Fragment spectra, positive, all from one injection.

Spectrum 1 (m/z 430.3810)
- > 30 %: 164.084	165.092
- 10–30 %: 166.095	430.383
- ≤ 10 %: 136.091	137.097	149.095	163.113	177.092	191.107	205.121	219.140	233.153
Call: Ion formula probably C29H49O2+. The selected precursor is its M+1 isotope peak. Estimated probability 0.75. RT = 638 s

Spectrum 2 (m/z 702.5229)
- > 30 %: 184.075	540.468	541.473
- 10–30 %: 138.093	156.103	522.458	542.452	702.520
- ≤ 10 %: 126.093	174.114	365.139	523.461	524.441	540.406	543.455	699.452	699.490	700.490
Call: Losses from the precursor: C6H10O5 to 540.468, C6H12O6 to 522.458. RT = 529 s

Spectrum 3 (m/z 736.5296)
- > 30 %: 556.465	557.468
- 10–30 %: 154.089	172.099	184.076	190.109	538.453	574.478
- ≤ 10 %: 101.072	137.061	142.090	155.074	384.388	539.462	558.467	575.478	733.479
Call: C38H74NO12+; most likely C38H73NO12 as [M+H]+. No structure assigned. Estimated probability 0.80. RT = 499 s.
Candidates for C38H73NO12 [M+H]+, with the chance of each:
- CCCCCCCCCCCCCCCCCCCCCCC(O)C(=O)NC(COC1OC(CO)C(O)C(O)C1O)C(O)C(O)CCCC(=O)O (in silico), p=0.13
- not listed, p=0.87
Fragment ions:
- m/z 556.465 C32H62NO6+
- m/z 538.453 C32H60NO5+
- m/z 190.109 C8H16NO4+
- m/z 184.076 C12H10NO+
- m/z 172.099 C8H14NO3+
- m/z 137.061 C8H9O2+

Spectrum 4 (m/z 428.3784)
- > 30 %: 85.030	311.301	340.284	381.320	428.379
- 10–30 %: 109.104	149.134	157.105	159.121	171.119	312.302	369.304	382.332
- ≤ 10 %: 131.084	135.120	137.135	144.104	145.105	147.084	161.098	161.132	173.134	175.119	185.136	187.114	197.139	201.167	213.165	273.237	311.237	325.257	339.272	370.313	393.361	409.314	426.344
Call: Losses from the precursor: C3H9N to 369.304. Small ions: 149.134 C11H17+, 137.135 C10H17+, 85.030 C4H5O2+. RT = 483 s

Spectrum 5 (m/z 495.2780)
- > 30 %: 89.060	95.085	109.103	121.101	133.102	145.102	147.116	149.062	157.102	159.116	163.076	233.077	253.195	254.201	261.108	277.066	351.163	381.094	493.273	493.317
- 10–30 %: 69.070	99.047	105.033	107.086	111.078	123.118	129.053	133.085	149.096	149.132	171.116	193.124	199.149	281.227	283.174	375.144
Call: Small ions: 109.103 C8H13+, 89.060 C4H9O2+, 69.070 C5H9+. RT = 336 s

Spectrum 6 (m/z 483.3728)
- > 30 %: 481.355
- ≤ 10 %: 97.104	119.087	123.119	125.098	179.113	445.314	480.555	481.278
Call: Small ions: 123.119 C9H15+. Candidate ion formulas, none certain: C28H51O6+ (58% of fragment height). RT = 520 s

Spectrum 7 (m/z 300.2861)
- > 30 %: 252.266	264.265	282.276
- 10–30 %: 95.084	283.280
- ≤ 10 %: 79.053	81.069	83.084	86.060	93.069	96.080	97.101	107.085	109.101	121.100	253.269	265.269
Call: Losses from the precursor: H2O to 282.276, 2 H2O to 264.265. RT = 378 s

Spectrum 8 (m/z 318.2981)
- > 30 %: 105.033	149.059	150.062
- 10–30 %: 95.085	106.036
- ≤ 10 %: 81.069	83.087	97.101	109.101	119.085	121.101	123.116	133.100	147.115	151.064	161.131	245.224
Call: Ion formula probably C18H40NO3+. RT = 366 s

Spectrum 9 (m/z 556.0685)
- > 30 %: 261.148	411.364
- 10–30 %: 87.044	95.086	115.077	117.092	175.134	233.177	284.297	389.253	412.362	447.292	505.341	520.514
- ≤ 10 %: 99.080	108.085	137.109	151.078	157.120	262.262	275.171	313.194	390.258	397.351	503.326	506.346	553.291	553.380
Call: Small ions: 137.109 C8H13N2+, 87.044 C4H7O2+. RT = 607 s

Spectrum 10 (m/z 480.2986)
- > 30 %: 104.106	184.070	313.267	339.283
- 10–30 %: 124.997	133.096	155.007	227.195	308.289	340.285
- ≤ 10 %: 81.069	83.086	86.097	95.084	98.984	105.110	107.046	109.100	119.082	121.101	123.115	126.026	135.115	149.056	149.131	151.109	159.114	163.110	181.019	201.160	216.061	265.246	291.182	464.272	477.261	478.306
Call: Losses from the precursor: C2H8NO4P to 339.283. Small ions: 104.106 C5H14NO+, 86.097 C5H12N+, 83.086 C6H11+. RT = 400 s

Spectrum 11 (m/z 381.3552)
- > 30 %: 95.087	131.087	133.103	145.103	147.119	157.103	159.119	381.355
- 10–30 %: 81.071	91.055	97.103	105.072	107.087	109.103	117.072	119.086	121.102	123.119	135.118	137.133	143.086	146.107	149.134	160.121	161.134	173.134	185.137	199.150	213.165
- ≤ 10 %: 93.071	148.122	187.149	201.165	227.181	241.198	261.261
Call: C28H45+; most likely C28H48O2 as [M+H-2H2O]+. No structure assigned. Estimated probability 0.72. RT = 540 s.
Fragment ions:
- m/z 381.355 C28H45+ precursor
- m/z 261.261 C19H33+
- m/z 241.198 C18H25+
- m/z 227.181 C17H23+
- m/z 213.165 C16H21+
- m/z 201.165 C15H21+
- m/z 199.150 C15H19+
- m/z 187.149 C14H19+
- m/z 173.134 C13H17+
- m/z 161.134 C12H17+
- m/z 159.119 C12H15+
- m/z 157.103 C12H13+
- m/z 149.134 C11H17+
- m/z 147.119 C11H15+
- m/z 145.103 C11H13+
- m/z 143.086 C11H11+
- m/z 137.133 C10H17+
- m/z 135.118 C10H15+
- m/z 133.103 C10H13+
- m/z 131.087 C10H11+
- m/z 123.119 C9H15+
- m/z 121.102 C9H13+
- m/z 119.086 C9H11+
- m/z 117.072 C9H9+
- m/z 109.103 C8H13+
- m/z 107.087 C8H11+
- m/z 105.072 C8H9+
- m/z 97.103 C7H13+
- m/z 95.087 C7H11+
- m/z 93.071 C7H9+
- m/z 91.055 C7H7+
- m/z 81.071 C6H9+

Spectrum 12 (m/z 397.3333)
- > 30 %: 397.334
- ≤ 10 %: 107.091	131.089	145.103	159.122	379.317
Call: Ion formula probably C24H45O4+. This scan alone may not settle the call. RT = 533 s

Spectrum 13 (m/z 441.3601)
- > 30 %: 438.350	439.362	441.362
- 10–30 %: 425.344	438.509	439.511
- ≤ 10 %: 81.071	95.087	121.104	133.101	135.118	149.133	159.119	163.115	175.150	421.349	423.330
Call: Small ions: 121.104 C9H13+, 95.087 C7H11+, 81.071 C6H9+. RT = 533 s

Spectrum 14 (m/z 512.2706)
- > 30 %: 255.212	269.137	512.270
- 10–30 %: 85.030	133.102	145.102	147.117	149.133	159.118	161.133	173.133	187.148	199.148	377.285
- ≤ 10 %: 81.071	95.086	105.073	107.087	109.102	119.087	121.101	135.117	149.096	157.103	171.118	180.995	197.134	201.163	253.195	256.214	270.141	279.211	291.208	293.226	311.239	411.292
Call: Small ions: 107.087 C8H11+, 85.030 C4H5O2+, 81.071 C6H9+. Candidate ion formulas, none certain: C26H42NO7S+ (100% of fragment height). RT = 325 s

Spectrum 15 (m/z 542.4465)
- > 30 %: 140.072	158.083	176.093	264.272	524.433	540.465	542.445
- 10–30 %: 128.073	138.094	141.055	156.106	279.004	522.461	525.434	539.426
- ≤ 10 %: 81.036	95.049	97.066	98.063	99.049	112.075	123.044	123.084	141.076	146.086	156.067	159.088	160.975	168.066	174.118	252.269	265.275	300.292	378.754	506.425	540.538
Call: Losses from the precursor: H2O to 524.433. Small ions: 128.073 C6H10NO2+. RT = 562 s

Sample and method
Sample origin: Homo sapiens
Instrument: maXis
Preparation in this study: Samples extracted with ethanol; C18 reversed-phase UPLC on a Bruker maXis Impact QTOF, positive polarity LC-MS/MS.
Run details: method: C18 RP-UPLC maXis Impact positive mode; clinical group: healthy late preterm infant; material: feces
MassIVE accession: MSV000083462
